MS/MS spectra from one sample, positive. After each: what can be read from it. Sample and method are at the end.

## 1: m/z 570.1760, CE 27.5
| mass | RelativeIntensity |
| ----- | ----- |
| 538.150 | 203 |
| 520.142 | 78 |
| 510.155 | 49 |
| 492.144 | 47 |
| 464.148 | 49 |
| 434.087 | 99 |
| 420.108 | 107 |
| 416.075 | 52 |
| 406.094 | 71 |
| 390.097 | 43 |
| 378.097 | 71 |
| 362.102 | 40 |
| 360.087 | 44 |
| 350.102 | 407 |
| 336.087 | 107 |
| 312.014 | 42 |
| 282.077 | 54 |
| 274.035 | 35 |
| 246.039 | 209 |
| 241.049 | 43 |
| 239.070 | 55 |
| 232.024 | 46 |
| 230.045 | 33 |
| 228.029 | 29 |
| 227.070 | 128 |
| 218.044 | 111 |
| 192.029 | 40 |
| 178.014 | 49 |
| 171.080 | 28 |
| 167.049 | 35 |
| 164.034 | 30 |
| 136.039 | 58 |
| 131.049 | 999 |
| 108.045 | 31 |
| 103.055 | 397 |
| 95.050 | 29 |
Mass differences fit CH4O to 538.150. Tentative formulas, best first: C32H28NO9+, score 0.76. If C32H28NO9+: main product ions: 538.150 C31H24NO8+, 520.142 C31H22NO7+, 510.155 C30H24NO7+, 492.144 C30H22NO6+, 434.087 C23H16NO8+, 420.108 C23H18NO7+, 406.094 C22H16NO7+, 390.097 C22H16NO6+, 378.097 C21H16NO6+, 362.102 C21H16NO5+, 360.087 C21H14NO5+, 350.102 C20H16NO5+, 336.087 C19H14NO5+, 282.077 C16H12NO4+, 246.039 C12H8NO5+, 241.049 C14H9O4+, 239.070 C15H11O3+, 232.024 C11H6NO5+, 227.070 C14H11O3+, 218.044 C11H8NO4+, 192.029 C9H6NO4+, 136.039 C7H6NO2+, 131.049 C9H7O+, 103.055 C8H7+.

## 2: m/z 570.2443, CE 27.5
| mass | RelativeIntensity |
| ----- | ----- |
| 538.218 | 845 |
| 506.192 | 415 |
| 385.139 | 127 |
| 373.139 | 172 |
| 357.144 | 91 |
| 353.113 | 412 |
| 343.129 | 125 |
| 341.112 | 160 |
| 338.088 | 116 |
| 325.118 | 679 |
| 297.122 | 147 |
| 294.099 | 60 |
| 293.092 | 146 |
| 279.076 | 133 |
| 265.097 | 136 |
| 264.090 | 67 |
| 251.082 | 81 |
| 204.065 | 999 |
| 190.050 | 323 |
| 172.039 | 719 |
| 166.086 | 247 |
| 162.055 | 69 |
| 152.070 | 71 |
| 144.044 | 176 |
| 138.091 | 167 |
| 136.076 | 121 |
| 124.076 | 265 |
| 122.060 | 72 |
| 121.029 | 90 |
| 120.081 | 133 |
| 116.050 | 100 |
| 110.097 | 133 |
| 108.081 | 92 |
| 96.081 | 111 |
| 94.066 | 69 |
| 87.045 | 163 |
Mass differences fit CH4O to 538.218. Low-mass fragments fit 138.091 C8H12NO+, 136.076 C8H10NO+, 124.076 C7H10NO+, 122.060 C7H8NO+, 120.081 C8H10N+, 116.050 C8H6N+, 110.097 C7H12N+, 108.081 C7H10N+, 96.081 C6H10N+, 94.066 C6H8N+, 87.045 C4H7O2+. Tentative formulas, best first: C29H36N3O9+, score 0.25.

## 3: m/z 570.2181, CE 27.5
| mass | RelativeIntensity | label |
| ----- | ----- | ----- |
| 552.094 | 25 |  |
| 534.080 | 29 |  |
| 283.081 | 39 |  |
| 265.071 | 142 | C13H13O6+ |
| 247.060 | 198 | C13H11O5+ |
| 181.049 | 104 | C9H9O4+ |
| 151.039 | 223 | C8H7O3+ |
| 97.029 | 999 | C5H5O2+ |
Tentatively COc1cc(C(=O)OCC2(O)COC(OC3C(OCc4ccccc4)OC(CO)C(O)C3O)C2O)ccc1O or a related isomer (C26H32O13, [M+NH4]+). Likely class: Tannins.
Structure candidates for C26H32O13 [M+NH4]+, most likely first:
  COc1cc(C(=O)OCC2(O)COC(OC3C(OCc4ccccc4)OC(CO)C(O)C3O)C2O)ccc1O: 57%
  not listed: 43%

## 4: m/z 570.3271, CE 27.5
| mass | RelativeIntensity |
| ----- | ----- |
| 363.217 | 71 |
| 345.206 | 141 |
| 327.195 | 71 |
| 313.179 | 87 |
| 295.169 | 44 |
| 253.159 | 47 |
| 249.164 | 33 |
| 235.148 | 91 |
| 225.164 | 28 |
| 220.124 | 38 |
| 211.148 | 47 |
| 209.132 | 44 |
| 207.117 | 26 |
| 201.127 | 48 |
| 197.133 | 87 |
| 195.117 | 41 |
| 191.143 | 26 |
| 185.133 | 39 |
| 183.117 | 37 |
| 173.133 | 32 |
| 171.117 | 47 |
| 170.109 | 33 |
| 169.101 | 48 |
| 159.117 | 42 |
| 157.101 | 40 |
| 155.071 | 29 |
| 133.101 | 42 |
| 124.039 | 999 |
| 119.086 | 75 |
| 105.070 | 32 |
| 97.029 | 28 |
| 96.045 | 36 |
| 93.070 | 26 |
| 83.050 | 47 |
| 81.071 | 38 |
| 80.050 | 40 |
Tentative formulas, best first: C29H48NO10+, score 0.88. If C29H48NO10+: main product ions: 363.217 C21H31O5+, 345.206 C21H29O4+, 313.179 C20H25O3+, 295.169 C20H23O2+, 253.159 C18H21O+, 235.148 C18H19+, 211.148 C16H19+, 209.132 C16H17+, 201.127 C14H17O+, 197.133 C15H17+, 195.117 C15H15+, 171.117 C13H15+, 169.101 C13H13+, 159.117 C12H15+, 157.101 C12H13+, 133.101 C10H13+, 119.086 C9H11+, 83.050 C5H7O+.

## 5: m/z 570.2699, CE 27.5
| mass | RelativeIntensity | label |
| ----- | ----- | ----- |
| 124.039 | 999 | C6H6NO2+ |
| 96.045 | 29 |  |
| 80.050 | 38 |  |
Ion formula probably C31H40NO9+.
Structure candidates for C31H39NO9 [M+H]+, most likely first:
  CC1=CCC(OC(=O)c2cccnc2)C2C1(C)C1OC(O)(C(C)C)C(=O)OC1C1(C)OC3(CCC21C)COC(=O)C3: 11%
  C=C1C(O)CC(OC(C)=O)C2(C)C1CC1CC(OC(=O)c3cccnc3)C(C)=C(C1C)C(OC(C)=O)C2OC(C)=O: 3%
  not listed: 86%

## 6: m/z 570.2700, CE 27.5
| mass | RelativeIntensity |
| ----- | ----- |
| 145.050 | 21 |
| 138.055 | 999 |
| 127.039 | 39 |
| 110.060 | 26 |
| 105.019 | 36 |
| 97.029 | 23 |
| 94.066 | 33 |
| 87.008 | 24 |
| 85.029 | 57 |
Tentative formulas, best first: C31H40NO9+, score 0.85. If C31H40NO9+: peaks explained: 138.055 C7H8NO2+, 85.029 C4H5O2+.

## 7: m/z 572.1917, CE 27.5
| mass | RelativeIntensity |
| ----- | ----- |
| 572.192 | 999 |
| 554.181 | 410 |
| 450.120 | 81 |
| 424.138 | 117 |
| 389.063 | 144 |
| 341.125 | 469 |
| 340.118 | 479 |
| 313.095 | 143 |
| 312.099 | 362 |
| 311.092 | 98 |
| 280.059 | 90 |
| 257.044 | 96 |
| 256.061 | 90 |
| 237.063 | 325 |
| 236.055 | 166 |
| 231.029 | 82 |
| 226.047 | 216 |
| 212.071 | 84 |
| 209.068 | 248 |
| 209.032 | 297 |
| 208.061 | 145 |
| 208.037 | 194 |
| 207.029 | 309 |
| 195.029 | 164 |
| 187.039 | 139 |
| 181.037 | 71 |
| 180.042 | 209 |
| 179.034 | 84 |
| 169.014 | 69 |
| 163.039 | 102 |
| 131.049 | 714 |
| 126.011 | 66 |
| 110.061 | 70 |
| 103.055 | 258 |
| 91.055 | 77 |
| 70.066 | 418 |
Mass differences fit H2O to 554.181. Tentative formulas, best first: C32H30NO9+, score 0.88. Top candidate: [M+H]+ of C32H29NO9. If C32H30NO9+: assigned ions: 554.181 C32H28NO8+, 450.120 C24H20NO8+, 340.118 C19H18NO5+, 311.092 C18H15O5+, 257.044 C14H9O5+, 256.061 C14H10NO4+, 236.055 C11H10NO5+, 231.029 C12H7O5+, 212.071 C13H10NO2+, 208.061 C10H10NO4+, 207.029 C10H7O5+, 195.029 C9H7O5+, 187.039 C11H7O3+, 179.034 C9H7O4+, 169.014 C7H5O5+, 163.039 C9H7O3+, 131.049 C9H7O+, 110.061 C6H8NO+, 103.055 C8H7+, 91.055 C7H7+, 70.066 C4H8N+.

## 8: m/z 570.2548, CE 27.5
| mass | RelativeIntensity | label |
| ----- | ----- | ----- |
| 362.169 | 38 |  |
| 361.164 | 999 | C20H25O6+ |
| 343.154 | 139 | C20H23O5+ |
| 317.138 | 85 | C18H21O5+ |
| 315.122 | 63 | C18H19O5+ |
| 285.112 | 106 | C17H17O4+ |
| 283.096 | 47 | C17H15O4+ |
| 257.116 | 50 |  |
| 253.085 | 37 |  |
| 225.090 | 53 | C15H13O2+ |
| 207.101 | 58 |  |
| 195.081 | 37 |  |
| 189.091 | 239 | C12H13O2+ |
| 181.086 | 306 | C10H13O3+ |
| 177.090 | 49 | C11H13O2+ |
| 175.076 | 34 |  |
| 174.068 | 35 |  |
| 167.070 | 279 | C9H11O3+ |
| 165.091 | 36 |  |
| 163.075 | 56 | C10H11O2+ |
| 161.096 | 44 | C11H13O+ |
| 161.060 | 107 | C10H9O2+ |
| 157.065 | 62 | C11H9O+ |
| 153.054 | 41 | C8H9O3+ |
| 151.075 | 62 | C9H11O2+ |
| 137.059 | 60 | C8H9O2+ |
| 131.086 | 37 |  |
| 131.049 | 42 | C9H7O+ |
| 129.070 | 67 | C10H9+ |
| 121.065 | 61 | C8H9O+ |
| 107.050 | 90 | C7H7O+ |
| 105.070 | 40 | C8H9+ |
| 95.050 | 30 |  |
| 91.055 | 46 | C7H7+ |
| 85.029 | 76 | C4H5O2+ |
| 69.057 | 41 |  |
Tentatively COc1cc(C2Oc3c(OC)cc(CCCO)cc3C2COC2OC(CO)C(O)C(O)C2O)cc(OC)c1O or a related isomer (C27H36O12, [M+NH4]+). Likely class: 2-arylbenzofuran flavonoids.
Structure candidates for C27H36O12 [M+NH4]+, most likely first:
  COc1cc(C2Oc3c(OC)cc(CCCO)cc3C2COC2OC(CO)C(O)C(O)C2O)cc(OC)c1O: 29%
  not listed: 71%

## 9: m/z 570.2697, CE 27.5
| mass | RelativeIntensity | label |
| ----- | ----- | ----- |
| 341.102 | 182 | C19H17O6+ |
| 329.175 | 251 | C20H25O4+ |
| 311.164 | 751 | C20H23O3+ |
| 269.153 | 121 | C18H21O2+ |
| 256.263 | 190 |  |
| 251.143 | 202 | C18H19O+ |
| 223.148 | 285 | C17H19+ |
| 209.132 | 254 | C16H17+ |
| 208.125 | 98 |  |
| 207.117 | 132 | C16H15+ |
| 197.133 | 94 | C15H17+ |
| 193.101 | 154 | C15H13+ |
| 181.101 | 121 | C14H13+ |
| 179.085 | 95 | C14H11+ |
| 173.096 | 112 | C12H13O+ |
| 169.101 | 93 | C13H13+ |
| 159.117 | 131 | C12H15+ |
| 157.101 | 172 | C12H13+ |
| 149.096 | 116 | C10H13O+ |
| 149.060 | 294 | C9H9O2+ |
| 147.080 | 104 | C10H11O+ |
| 145.101 | 308 | C11H13+ |
| 139.016 | 246 |  |
| 131.086 | 138 | C10H11+ |
| 124.039 | 999 | C6H6NO2+ |
| 121.065 | 96 | C8H9O+ |
| 119.086 | 199 | C9H11+ |
| 113.000 | 99 |  |
| 105.070 | 728 | C8H9+ |
| 105.034 | 249 | C7H5O+ |
| 95.050 | 281 | C6H7O+ |
| 93.070 | 97 | C7H9+ |
| 91.055 | 123 | C7H7+ |
| 89.060 | 156 |  |
| 81.070 | 88 | C6H9+ |
| 79.055 | 105 | C6H7+ |
Ion formula probably C31H40NO9+.

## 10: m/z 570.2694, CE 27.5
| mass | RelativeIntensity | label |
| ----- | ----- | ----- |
| 124.039 | 999 | C6H6NO2+ |
| 96.045 | 41 | C5H6NO+ |
| 80.050 | 46 | C5H6N+ |
Ion formula probably C31H40NO9+.
Structure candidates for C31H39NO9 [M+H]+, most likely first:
  CC1=CCC(OC(=O)c2cccnc2)C2C1(C)C1OC(O)(C(C)C)C(=O)OC1C1(C)OC3(CCC21C)COC(=O)C3: 11%
  C=C1C(O)CC(OC(C)=O)C2(C)C1CC1CC(OC(=O)c3cccnc3)C(C)=C(C1C)C(OC(C)=O)C2OC(C)=O: 3%
  not listed: 86%

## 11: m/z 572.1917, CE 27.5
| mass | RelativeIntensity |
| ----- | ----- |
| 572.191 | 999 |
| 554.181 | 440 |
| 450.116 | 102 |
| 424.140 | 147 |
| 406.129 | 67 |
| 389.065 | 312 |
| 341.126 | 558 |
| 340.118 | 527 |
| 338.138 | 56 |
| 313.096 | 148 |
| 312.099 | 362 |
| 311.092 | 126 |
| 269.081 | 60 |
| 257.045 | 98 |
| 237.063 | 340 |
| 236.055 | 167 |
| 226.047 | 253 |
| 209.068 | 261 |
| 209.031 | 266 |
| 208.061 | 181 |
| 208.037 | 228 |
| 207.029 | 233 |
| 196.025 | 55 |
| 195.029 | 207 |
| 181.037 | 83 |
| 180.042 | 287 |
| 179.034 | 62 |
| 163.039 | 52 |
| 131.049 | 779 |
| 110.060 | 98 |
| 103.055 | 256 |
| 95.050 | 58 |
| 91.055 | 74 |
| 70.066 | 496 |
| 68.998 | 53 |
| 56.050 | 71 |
Mass differences fit H2O to 554.181. Tentative formulas, best first: C32H30NO9+, score 0.89. Top candidate: [M+H]+ of C32H29NO9. If C32H30NO9+: assigned ions: 554.181 C32H28NO8+, 424.140 C23H22NO7+, 406.129 C23H20NO6+, 389.065 C22H13O7+, 340.118 C19H18NO5+, 338.138 C20H20NO4+, 311.092 C18H15O5+, 269.081 C16H13O4+, 257.045 C14H9O5+, 236.055 C11H10NO5+, 208.061 C10H10NO4+, 207.029 C10H7O5+, 196.025 C8H6NO5+, 195.029 C9H7O5+, 179.034 C9H7O4+, 163.039 C9H7O3+, 131.049 C9H7O+, 110.060 C6H8NO+, 103.055 C8H7+, 95.050 C6H7O+, 91.055 C7H7+, 70.066 C4H8N+, 68.998 C3HO2+, 56.050 C3H6N+.

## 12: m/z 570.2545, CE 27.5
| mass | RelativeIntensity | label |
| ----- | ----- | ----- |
| 373.164 | 29 |  |
| 362.167 | 28 |  |
| 361.164 | 999 | C20H25O6+ |
| 343.154 | 112 | C20H23O5+ |
| 317.138 | 75 | C18H21O5+ |
| 315.122 | 52 | C18H19O5+ |
| 285.112 | 66 | C17H17O4+ |
| 283.133 | 31 |  |
| 283.097 | 34 |  |
| 257.118 | 48 | C16H17O3+ |
| 253.086 | 40 | C16H13O3+ |
| 225.091 | 39 |  |
| 223.075 | 29 |  |
| 207.102 | 55 | C12H15O3+ |
| 189.091 | 179 | C12H13O2+ |
| 181.086 | 238 | C10H13O3+ |
| 177.091 | 38 |  |
| 175.076 | 30 |  |
| 167.070 | 216 | C9H11O3+ |
| 163.075 | 64 | C10H11O2+ |
| 161.097 | 36 |  |
| 161.060 | 102 | C10H9O2+ |
| 157.065 | 59 | C11H9O+ |
| 153.055 | 33 |  |
| 151.076 | 34 |  |
| 151.039 | 37 |  |
| 137.060 | 40 | C8H9O2+ |
| 131.086 | 31 |  |
| 131.049 | 31 |  |
| 129.070 | 51 | C10H9+ |
| 121.065 | 48 | C8H9O+ |
| 107.050 | 58 | C7H7O+ |
| 103.055 | 28 |  |
| 93.071 | 35 |  |
| 91.055 | 47 | C7H7+ |
| 85.029 | 53 | C4H5O2+ |
Tentatively COc1cc(C2Oc3c(OC)cc(CCCO)cc3C2COC2OC(CO)C(O)C(O)C2O)cc(OC)c1O or a related isomer (C27H36O12, [M+NH4]+). Likely class: 2-arylbenzofuran flavonoids.
Structure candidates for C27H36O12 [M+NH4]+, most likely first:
  COc1cc(C2Oc3c(OC)cc(CCCO)cc3C2COC2OC(CO)C(O)C(O)C2O)cc(OC)c1O: 29%
  not listed: 71%

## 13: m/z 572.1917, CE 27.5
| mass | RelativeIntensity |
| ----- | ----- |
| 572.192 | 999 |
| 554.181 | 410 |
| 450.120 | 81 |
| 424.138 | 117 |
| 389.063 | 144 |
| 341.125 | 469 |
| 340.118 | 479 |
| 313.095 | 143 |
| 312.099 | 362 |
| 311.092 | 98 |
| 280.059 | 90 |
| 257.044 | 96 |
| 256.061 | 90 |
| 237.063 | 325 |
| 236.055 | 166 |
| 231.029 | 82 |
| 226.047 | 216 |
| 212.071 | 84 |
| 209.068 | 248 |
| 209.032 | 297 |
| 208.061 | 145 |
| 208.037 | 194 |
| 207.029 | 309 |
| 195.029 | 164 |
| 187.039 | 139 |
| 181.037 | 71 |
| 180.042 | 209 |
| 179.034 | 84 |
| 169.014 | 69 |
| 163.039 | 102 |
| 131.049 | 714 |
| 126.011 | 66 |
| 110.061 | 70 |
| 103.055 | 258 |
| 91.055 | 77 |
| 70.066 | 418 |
Mass differences fit H2O to 554.181. Tentative formulas, best first: C32H30NO9+, score 0.88. Top candidate: [M+H]+ of C32H29NO9. If C32H30NO9+: assigned ions: 554.181 C32H28NO8+, 450.120 C24H20NO8+, 340.118 C19H18NO5+, 311.092 C18H15O5+, 257.044 C14H9O5+, 256.061 C14H10NO4+, 236.055 C11H10NO5+, 231.029 C12H7O5+, 212.071 C13H10NO2+, 208.061 C10H10NO4+, 207.029 C10H7O5+, 195.029 C9H7O5+, 187.039 C11H7O3+, 179.034 C9H7O4+, 169.014 C7H5O5+, 163.039 C9H7O3+, 131.049 C9H7O+, 110.061 C6H8NO+, 103.055 C8H7+, 91.055 C7H7+, 70.066 C4H8N+.

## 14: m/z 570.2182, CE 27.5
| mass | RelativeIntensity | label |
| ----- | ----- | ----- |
| 253.071 | 43 | C12H13O6+ |
| 235.060 | 70 | C12H11O5+ |
| 217.049 | 97 | C12H9O4+ |
| 151.039 | 26 |  |
| 131.049 | 23 |  |
| 121.029 | 129 | C7H5O2+ |
| 97.029 | 999 | C5H5O2+ |
Tentatively O=C(OCC1(O)COC(OC2C(Oc3ccc(CCO)cc3)OC(CO)C(O)C2O)C1O)c1ccc(O)cc1 or a related isomer (C26H32O13, [M+NH4]+). Likely class: Organooxygen compounds.
Structure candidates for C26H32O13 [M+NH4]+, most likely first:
  O=C(OCC1(O)COC(OC2C(Oc3ccc(CCO)cc3)OC(CO)C(O)C2O)C1O)c1ccc(O)cc1: 10%
  not listed: 90%

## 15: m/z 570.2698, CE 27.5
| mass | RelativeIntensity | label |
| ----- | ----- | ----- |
| 124.039 | 999 | C6H6NO2+ |
| 96.045 | 35 |  |
| 80.050 | 44 | C5H6N+ |
Ion formula probably C31H40NO9+.
Structure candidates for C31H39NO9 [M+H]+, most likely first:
  CC1=CCC(OC(=O)c2cccnc2)C2C1(C)C1OC(O)(C(C)C)C(=O)OC1C1(C)OC3(CCC21C)COC(=O)C3: 11%
  C=C1C(O)CC(OC(C)=O)C2(C)C1CC1CC(OC(=O)c3cccnc3)C(C)=C(C1C)C(OC(C)=O)C2OC(C)=O: 3%
  not listed: 86%

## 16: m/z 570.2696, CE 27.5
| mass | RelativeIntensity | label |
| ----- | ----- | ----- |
| 313.179 | 25 |  |
| 124.039 | 999 | C6H6NO2+ |
| 96.045 | 31 |  |
| 80.050 | 44 | C5H6N+ |
Ion formula probably C31H40NO9+.
Structure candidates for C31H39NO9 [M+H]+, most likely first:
  CC1=CCC(OC(=O)c2cccnc2)C2C1(C)C1OC(O)(C(C)C)C(=O)OC1C1(C)OC3(CCC21C)COC(=O)C3: 11%
  C=C1C(O)CC(OC(C)=O)C2(C)C1CC1CC(OC(=O)c3cccnc3)C(C)=C(C1C)C(OC(C)=O)C2OC(C)=O: 3%
  not listed: 86%

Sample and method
Study organism: Scutellaria barbata
MS platform: Q Exactive
Data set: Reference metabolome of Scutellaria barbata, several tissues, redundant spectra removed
